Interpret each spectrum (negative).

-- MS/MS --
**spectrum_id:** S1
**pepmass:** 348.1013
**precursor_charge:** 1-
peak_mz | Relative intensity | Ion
207.025 | 100 | C9H7N2O2S-
304.125 | 84 | 
[M-H]- of C16H19N3O4S; a weak lead is Ampicillin, CC1(C)SC2C(NC(=O)C(N)c3ccccc3)C(=O)N2C1C(=O)O or something close to it. A better scan would help confirm this. Retention 38.1 min. Collision energy 35.
Ranked candidates for C16H19N3O4S [M-H]-: Ampicillin, CC1(C)SC2C(NC(=O)C(N)c3ccccc3)C(=O)N2C1C(=O)O 0.56; CC1(C)SC2CN(NC(=O)Cc3ccccc3)C(=O)N2C1C(=O)O 0.06; Penicillin T, CC1(C)SC2C(NC(=O)Cc3ccc(N)cc3)C(=O)N2C1C(=O)O 0.06; cephradine, CC1=C(C(=O)O)N2C(=O)C(NC(=O)C(N)C3=CCC=CC3)C2SC1 0.04; other 0.28

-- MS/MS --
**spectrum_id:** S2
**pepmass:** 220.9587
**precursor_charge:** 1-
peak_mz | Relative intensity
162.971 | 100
[M-H]- of C8H6Cl2O3; a weak lead is 2,4-Dichlorophenoxyacetic acid, O=C(O)COc1ccc(Cl)cc1Cl or something close to it. The selected precursor is its M+2 isotope peak. Retention 38.1 min. Collision energy 35.

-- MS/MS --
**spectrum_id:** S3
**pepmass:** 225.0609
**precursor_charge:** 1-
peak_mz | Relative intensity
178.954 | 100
Tentative composition C7H13O8-. A better scan would help confirm this. Some main peaks are unassigned, so the spectrum may be mixed. Retention 38.1 min. Collision energy 35.

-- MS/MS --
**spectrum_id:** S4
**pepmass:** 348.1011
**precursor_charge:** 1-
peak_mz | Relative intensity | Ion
207.025 | 100 | C9H7N2O2S-
304.049 | 83 | 
[M-H]- of C16H19N3O4S; a weak lead is Ampicillin, CC1(C)SC2C(NC(=O)C(N)c3ccccc3)C(=O)N2C1C(=O)O or something close to it. A better scan would help confirm this. Retention 38.1 min. Collision energy 35.
Ranked candidates for C16H19N3O4S [M-H]-: Ampicillin, CC1(C)SC2C(NC(=O)C(N)c3ccccc3)C(=O)N2C1C(=O)O 0.56; CC1(C)SC2CN(NC(=O)Cc3ccccc3)C(=O)N2C1C(=O)O 0.06; Penicillin T, CC1(C)SC2C(NC(=O)Cc3ccc(N)cc3)C(=O)N2C1C(=O)O 0.06; cephradine, CC1=C(C(=O)O)N2C(=O)C(NC(=O)C(N)C3=CCC=CC3)C2SC1 0.04; other 0.28

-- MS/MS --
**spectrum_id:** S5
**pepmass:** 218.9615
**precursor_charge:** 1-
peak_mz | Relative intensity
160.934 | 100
Tentative composition C8H5Cl2O3-. Some main peaks are unassigned, so the spectrum may be mixed. Retention 38.1 min. Collision energy 35.

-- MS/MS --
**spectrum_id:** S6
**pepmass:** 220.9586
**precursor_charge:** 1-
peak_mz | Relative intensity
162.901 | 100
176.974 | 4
Tentative composition C8H5Cl2O3-. The selected precursor is its M+2 isotope peak. Retention 38.1 min. Collision energy 35.

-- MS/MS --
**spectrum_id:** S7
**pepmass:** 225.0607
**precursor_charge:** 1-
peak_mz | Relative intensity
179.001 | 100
Tentative composition C7H13O8-. A better scan would help confirm this. Some main peaks are unassigned, so the spectrum may be mixed. Retention 38.1 min. Collision energy 35.

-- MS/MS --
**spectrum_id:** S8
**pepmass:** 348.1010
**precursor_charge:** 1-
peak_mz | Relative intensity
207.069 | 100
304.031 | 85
Tentative composition C16H18N3O4S-. A better scan would help confirm this. Retention 38.1 min. Collision energy 35.

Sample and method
Listed for the study as a whole: Jatropha curcas, blank sample
Mass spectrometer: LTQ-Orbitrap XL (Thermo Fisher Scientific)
Run details: dev stage: stage 3; tissue: fruit; organism: Jatropha curcas; isolate: KDRI2022_SE15_JC0003
Title: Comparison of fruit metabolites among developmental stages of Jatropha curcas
